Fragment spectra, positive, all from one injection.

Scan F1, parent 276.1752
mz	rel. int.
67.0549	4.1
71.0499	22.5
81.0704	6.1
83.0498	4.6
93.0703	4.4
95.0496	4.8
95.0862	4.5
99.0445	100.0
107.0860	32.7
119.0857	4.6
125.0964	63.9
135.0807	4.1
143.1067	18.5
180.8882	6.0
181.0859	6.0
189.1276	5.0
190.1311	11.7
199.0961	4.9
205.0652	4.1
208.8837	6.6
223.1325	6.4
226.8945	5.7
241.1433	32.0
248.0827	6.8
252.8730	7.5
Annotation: Ion formula probably C20H22N+. This spectrum alone may not be enough to confirm it. Much of the strong signal is not assigned to this ion. RT 3.0 min.

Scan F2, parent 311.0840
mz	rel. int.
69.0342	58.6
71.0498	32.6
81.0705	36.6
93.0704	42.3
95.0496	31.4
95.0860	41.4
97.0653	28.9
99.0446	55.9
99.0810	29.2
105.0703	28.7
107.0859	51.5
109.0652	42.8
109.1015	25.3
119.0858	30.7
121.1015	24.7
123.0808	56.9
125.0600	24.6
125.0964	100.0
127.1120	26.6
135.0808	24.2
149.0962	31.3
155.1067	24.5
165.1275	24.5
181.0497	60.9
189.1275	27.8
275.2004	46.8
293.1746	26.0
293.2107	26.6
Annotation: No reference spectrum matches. No confident formula. Small ions: 119.0858 C9H11+, 109.1015 C8H13+, 107.0859 C8H11+, 105.0703 C8H9+, 95.0860 C7H11+, 93.0704 C7H9+, 81.0705 C6H9+, 71.0498 C4H7O+, 69.0342 C4H5O+. RT 3.0 min.

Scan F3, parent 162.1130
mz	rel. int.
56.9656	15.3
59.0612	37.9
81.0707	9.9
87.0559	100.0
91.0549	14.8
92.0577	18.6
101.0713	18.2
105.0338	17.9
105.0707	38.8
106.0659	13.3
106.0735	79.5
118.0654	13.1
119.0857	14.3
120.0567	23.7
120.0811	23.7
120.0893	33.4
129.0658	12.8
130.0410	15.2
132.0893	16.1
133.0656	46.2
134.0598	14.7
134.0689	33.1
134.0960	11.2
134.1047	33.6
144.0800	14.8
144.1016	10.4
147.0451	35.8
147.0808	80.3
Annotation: Ion formula C7H16NO3+; adduct and structure open. Much of the strong signal is not assigned to this ion. RT 3.0 min.

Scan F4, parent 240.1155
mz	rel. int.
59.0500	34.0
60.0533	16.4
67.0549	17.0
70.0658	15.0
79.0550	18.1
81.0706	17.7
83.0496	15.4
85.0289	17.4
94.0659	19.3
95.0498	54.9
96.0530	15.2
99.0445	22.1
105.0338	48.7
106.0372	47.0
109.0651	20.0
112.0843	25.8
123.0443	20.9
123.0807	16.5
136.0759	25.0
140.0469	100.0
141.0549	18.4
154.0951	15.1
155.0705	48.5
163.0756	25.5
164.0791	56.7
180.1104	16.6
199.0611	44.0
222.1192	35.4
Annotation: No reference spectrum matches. No confident formula. Small ions: 95.0498 C6H7O+, 94.0659 C6H8N+, 81.0706 C6H9+, 79.0550 C6H7+, 70.0658 C4H8N+, 67.0549 C5H7+, 59.0500 C3H7O+. Commonly read as 70.0658 (proline immonium), though other structures fit. RT 3.0 min.

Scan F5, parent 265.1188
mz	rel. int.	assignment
91.0548	28.1	C7H7+
93.0704	46.0	C7H9+
95.0497	44.5	C6H7O+
99.0445	60.5	C5H7O2+
105.0703	47.1	C8H9+
109.0652	38.2	C7H9O+
111.0444	30.6	C6H7O2+
117.0702	56.0	C9H9+
119.0859	40.2	C9H11+
121.0287	29.8	C7H5O2+
121.0651	30.3	C8H9O+
131.0858	30.2	C10H11+
135.0807	26.4	C9H11O+
145.0649	96.0	C10H9O+
145.1014	27.6	C11H13+
147.0805	39.6	C10H11O+
159.0806	26.5	C11H11O+
159.1169	32.7	C12H15+
173.0599	100.0	C11H9O2+ (loss of C2H8N2O2)
175.0756	33.5	C11H11O2+ (loss of C2H6N2O2)
187.1121	31.9
190.0627	37.4	C11H10O3+•
191.0705	60.7	C11H11O3+ (loss of C2H6N2O)
193.0862	26.7	C11H13O3+ (loss of C2H4N2O)
205.0861	85.3	C12H13O3+ (loss of CH4N2O)
205.1222	38.8
217.0859	54.3
247.1327	55.3
Annotation: Ion formula probably C13H17N2O4+. (p = 0.60). RT 3.0 min.

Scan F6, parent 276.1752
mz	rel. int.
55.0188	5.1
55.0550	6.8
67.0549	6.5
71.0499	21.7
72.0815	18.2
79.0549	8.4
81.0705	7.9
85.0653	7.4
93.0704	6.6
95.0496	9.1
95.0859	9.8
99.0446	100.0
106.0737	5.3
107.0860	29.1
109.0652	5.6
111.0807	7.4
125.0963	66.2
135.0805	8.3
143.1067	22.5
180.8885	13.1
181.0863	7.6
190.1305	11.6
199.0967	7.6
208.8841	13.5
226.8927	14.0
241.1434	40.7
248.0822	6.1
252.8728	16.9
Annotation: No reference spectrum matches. No confident formula. Small ions: 95.0859 C7H11+, 93.0704 C7H9+, 81.0705 C6H9+, 79.0549 C6H7+, 72.0815 C4H10N+, 71.0499 C4H7O+, 67.0549 C5H7+, 55.0550 C4H7+, 55.0188 C3H3O+. RT 3.0 min.

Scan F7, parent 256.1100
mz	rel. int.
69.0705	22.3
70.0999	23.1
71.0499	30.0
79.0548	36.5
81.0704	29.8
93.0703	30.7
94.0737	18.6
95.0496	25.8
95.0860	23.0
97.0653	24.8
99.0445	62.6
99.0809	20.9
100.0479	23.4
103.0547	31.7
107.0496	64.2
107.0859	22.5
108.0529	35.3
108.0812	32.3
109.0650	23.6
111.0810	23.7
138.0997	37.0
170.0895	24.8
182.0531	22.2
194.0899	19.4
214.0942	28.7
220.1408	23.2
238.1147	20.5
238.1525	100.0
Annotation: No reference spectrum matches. No confident formula. Small ions: 108.0812 C7H10N+, 107.0859 C8H11+, 103.0547 C8H7+, 95.0860 C7H11+, 93.0703 C7H9+, 81.0704 C6H9+, 79.0548 C6H7+, 71.0499 C4H7O+, 69.0705 C5H9+. RT 3.0 min.

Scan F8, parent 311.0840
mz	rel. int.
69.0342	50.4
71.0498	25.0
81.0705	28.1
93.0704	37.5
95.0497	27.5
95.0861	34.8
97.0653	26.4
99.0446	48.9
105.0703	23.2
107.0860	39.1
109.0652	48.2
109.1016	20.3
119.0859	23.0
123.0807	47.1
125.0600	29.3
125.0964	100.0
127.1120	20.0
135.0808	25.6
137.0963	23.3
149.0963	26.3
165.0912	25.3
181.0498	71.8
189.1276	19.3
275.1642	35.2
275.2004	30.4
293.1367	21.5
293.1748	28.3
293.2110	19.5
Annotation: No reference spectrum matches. No confident formula. Small ions: 119.0859 C9H11+, 109.1016 C8H13+, 107.0860 C8H11+, 105.0703 C8H9+, 95.0861 C7H11+, 95.0497 C6H7O+, 93.0704 C7H9+, 81.0705 C6H9+, 71.0498 C4H7O+, 69.0342 C4H5O+. RT 3.0 min.

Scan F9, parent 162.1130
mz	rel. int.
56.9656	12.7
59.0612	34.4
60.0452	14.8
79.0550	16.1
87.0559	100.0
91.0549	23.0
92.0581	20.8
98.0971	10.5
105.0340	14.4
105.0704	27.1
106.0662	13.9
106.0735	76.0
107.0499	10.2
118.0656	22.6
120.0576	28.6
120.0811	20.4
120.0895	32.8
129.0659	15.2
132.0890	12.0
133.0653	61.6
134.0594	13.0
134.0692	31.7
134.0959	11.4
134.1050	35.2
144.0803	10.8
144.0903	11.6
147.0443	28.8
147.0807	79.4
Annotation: Ion formula C7H16NO3+; adduct and structure open. Much of the strong signal is not assigned to this ion. RT 3.0 min.

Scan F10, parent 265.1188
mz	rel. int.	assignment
81.0705	36.5	C6H9+
85.0654	48.2	C5H9O+
93.0704	75.1	C7H9+ from *Cc1ccccc1
95.0497	48.7	C6H7O+
99.0445	100.0	C5H7O2+
105.0704	52.8	C8H9+
109.0652	52.5	C7H9O+
117.0702	33.8	C9H9+
119.0859	54.0	C9H11+
121.0287	42.9	C7H5O2+
121.0651	39.0	C8H9O+ from *C(=O)Cc1ccccc1
121.1015	36.2	C9H13+
123.0807	47.6	C8H11O+
135.0807	38.5	C9H11O+
145.0650	57.3	C10H9O+
145.1013	38.2	C11H13+
147.0806	45.3	C10H11O+
159.1171	37.0	C12H15+
161.0963	36.1	C11H13O+
163.0755	35.9	C10H11O2+
173.0598	58.2	C11H9O2+ (loss of C2H8N2O2)
187.1119	42.8
189.0913	37.0	C12H13O2+ (loss of CH4N2O2)
191.0704	88.7	C11H11O3+ (loss of C2H6N2O)
205.0861	54.5	C12H13O3+ (loss of CH4N2O)
205.1224	60.1
217.0862	33.9
247.1329	73.9
Annotation: Likely Phenylacetylglutamine, NC(=O)CCC(NC(=O)Cc1ccccc1)C(=O)O (C13H16N2O4, [M+H]+). A better scan would help confirm this. (p = 0.73). RT 3.1 min.
Structure candidates for C13H16N2O4 [M+H]+, most likely first: Phenylacetylglutamine, NC(=O)CCC(NC(=O)Cc1ccccc1)C(=O)O: 73%; something else: 27%

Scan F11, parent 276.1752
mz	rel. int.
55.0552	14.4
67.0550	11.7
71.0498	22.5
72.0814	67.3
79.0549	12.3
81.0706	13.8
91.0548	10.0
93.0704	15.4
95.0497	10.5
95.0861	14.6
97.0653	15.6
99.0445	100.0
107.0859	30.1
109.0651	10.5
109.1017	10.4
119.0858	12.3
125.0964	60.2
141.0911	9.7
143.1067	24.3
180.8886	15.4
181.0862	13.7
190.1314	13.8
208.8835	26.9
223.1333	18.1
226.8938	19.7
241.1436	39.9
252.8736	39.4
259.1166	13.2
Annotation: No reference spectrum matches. No confident formula. Small ions: 119.0858 C9H11+, 109.1017 C8H13+, 95.0861 C7H11+, 93.0704 C7H9+, 91.0548 C7H7+, 81.0706 C6H9+, 79.0549 C6H7+, 72.0814 C4H10N+, 71.0498 C4H7O+, 67.0550 C5H7+, 55.0552 C4H7+. RT 3.1 min.

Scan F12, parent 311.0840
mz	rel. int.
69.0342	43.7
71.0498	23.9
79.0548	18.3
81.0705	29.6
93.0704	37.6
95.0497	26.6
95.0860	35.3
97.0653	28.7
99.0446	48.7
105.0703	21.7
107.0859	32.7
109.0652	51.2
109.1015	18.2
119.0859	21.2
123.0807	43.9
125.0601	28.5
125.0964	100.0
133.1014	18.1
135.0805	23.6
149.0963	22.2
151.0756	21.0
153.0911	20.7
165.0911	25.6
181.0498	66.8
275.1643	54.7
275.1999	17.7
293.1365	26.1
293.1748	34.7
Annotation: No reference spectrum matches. No confident formula. Small ions: 119.0859 C9H11+, 109.1015 C8H13+, 107.0859 C8H11+, 105.0703 C8H9+, 99.0446 C5H7O2+, 95.0860 C7H11+, 93.0704 C7H9+, 81.0705 C6H9+, 79.0548 C6H7+, 71.0498 C4H7O+, 69.0342 C4H5O+. RT 3.1 min.

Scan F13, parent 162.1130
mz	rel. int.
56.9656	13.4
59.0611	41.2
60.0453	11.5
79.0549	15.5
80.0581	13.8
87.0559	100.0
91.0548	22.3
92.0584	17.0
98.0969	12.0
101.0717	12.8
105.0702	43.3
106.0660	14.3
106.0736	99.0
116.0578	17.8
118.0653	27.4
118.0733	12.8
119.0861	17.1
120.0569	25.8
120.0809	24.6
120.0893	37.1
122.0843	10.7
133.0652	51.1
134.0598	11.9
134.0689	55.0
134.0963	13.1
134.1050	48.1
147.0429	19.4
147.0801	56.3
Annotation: Ion formula C7H16NO3+; adduct and structure open. Much of the strong signal is not assigned to this ion. RT 3.1 min.

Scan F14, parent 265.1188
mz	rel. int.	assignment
71.0498	32.8	C4H7O+
81.0705	25.9	C6H9+
85.0654	64.8	C5H9O+
91.0547	26.7	C7H7+ benzyl/tropylium
93.0704	76.9	C7H9+ from *Cc1ccccc1
95.0497	31.1	C6H7O+
95.0861	25.5	C7H11+
99.0445	100.0	C5H7O2+
105.0703	42.0	C8H9+
109.0652	43.4	C7H9O+
119.0858	39.6	C9H11+
121.0651	26.2	C8H9O+ from *C(=O)Cc1ccccc1
121.1015	37.2	C9H13+
123.0807	40.9	C8H11O+
131.0858	24.7	C10H11+
135.0806	35.2	C9H11O+
137.0963	24.2	C9H13O+
145.0649	23.8	C10H9O+
145.1014	30.0	C11H13+
147.0807	32.1	C10H11O+
159.1169	30.3	C12H15+
161.0962	27.0	C11H13O+
183.1022	27.4	C10H15O3+ (loss of C3H2N2O)
187.1119	33.6
191.0704	46.0	C11H11O3+ (loss of C2H6N2O)
205.1224	58.5
207.1016	27.8	C12H15O3+ (loss of CH2N2O)
247.1329	65.4
Annotation: Likely Phenylacetylglutamine, NC(=O)CCC(NC(=O)Cc1ccccc1)C(=O)O (C13H16N2O4, [M+H]+). A better scan would help confirm this. (p = 0.75). RT 3.1 min.
Structure candidates for C13H16N2O4 [M+H]+, most likely first: Phenylacetylglutamine, NC(=O)CCC(NC(=O)Cc1ccccc1)C(=O)O: 75%; something else: 25%

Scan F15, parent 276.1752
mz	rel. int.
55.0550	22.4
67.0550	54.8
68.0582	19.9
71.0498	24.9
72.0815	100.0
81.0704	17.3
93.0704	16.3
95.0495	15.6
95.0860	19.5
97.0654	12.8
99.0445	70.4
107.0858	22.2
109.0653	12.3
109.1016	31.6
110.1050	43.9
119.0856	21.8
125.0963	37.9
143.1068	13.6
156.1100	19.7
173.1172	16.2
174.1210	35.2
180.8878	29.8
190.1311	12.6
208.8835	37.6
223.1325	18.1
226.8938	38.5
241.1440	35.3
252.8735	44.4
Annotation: Ion formula probably C20H22N+. This spectrum alone may not be enough to confirm it. Much of the strong signal is not assigned to this ion. RT 3.1 min.

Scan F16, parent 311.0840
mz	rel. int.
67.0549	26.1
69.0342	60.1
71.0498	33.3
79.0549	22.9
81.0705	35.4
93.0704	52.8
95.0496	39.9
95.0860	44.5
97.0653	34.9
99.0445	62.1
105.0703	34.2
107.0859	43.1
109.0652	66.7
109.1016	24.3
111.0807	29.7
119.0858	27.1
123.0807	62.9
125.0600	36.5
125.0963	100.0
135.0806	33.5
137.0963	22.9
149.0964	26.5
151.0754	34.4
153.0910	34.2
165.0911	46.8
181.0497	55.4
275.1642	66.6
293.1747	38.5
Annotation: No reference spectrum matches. No confident formula. Small ions: 119.0858 C9H11+, 109.1016 C8H13+, 107.0859 C8H11+, 105.0703 C8H9+, 95.0860 C7H11+, 93.0704 C7H9+, 81.0705 C6H9+, 79.0549 C6H7+, 71.0498 C4H7O+, 69.0342 C4H5O+, 67.0549 C5H7+. RT 3.1 min.

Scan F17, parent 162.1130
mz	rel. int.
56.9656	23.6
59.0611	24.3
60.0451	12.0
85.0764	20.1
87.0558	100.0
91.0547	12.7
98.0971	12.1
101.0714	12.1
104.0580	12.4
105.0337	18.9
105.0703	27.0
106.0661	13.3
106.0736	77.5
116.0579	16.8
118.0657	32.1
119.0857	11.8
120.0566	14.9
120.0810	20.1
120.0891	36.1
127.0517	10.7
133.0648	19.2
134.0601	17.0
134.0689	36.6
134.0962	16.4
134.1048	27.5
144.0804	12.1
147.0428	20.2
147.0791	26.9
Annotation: Ion formula probably C7H16NO3+. Much of the strong signal is not assigned to this ion. RT 3.1 min.

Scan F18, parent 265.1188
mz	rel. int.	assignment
67.0549	21.4	C5H7+
71.0498	28.5	C4H7O+
81.0705	21.0	C6H9+
85.0654	62.1	C5H9O+
91.0548	21.7	C7H7+ benzyl/tropylium
93.0704	66.8	C7H9+ from *Cc1ccccc1
95.0496	23.9	C6H7O+
95.0861	20.9	C7H11+
99.0445	100.0	C5H7O2+
105.0703	32.9	C8H9+
109.0652	38.7	C7H9O+
119.0859	31.8	C9H11+
121.1015	42.3	C9H13+
123.0807	32.0	C8H11O+
135.0806	30.2	C9H11O+
137.0963	22.2	C9H13O+
145.1013	22.8	C11H13+
147.0807	26.5	C10H11O+
159.1170	29.1	C12H15+
161.0963	22.9	C11H13O+
181.0862	23.1	C10H13O3+ (loss of C3H4N2O)
183.1019	27.2	C10H15O3+ (loss of C3H2N2O)
187.1120	31.7
189.0914	20.8	C12H13O2+ (loss of CH4N2O2)
191.0705	21.5	C11H11O3+ (loss of C2H6N2O)
205.1226	56.5
207.1017	26.6	C12H15O3+ (loss of CH2N2O)
247.1329	56.0
Annotation: Likely Phenylacetylglutamine, NC(=O)CCC(NC(=O)Cc1ccccc1)C(=O)O (C13H16N2O4, [M+H]+). A better scan would help confirm this. (p = 0.75). RT 3.1 min.
Structure candidates for C13H16N2O4 [M+H]+, most likely first: Phenylacetylglutamine, NC(=O)CCC(NC(=O)Cc1ccccc1)C(=O)O: 75%; something else: 25%

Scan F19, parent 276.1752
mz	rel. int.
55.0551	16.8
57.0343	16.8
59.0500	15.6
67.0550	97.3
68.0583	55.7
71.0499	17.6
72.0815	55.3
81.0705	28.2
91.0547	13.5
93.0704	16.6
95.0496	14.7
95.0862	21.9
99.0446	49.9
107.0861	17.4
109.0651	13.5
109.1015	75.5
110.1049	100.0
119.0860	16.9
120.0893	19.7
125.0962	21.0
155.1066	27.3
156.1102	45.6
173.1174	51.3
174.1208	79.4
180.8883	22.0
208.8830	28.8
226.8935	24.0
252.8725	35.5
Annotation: Ion formula probably C20H22N+. This spectrum alone may not be enough to confirm it. Much of the strong signal is not assigned to this ion. RT 3.1 min.

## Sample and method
Source given for the study: chemicals
Mass spectrometer: Q Exactive Plus
This injection: setting: Bench surface; time: 45 min; material: carnitine; dose: 50 uM
Data set: Swabbing Project Massive Documents data
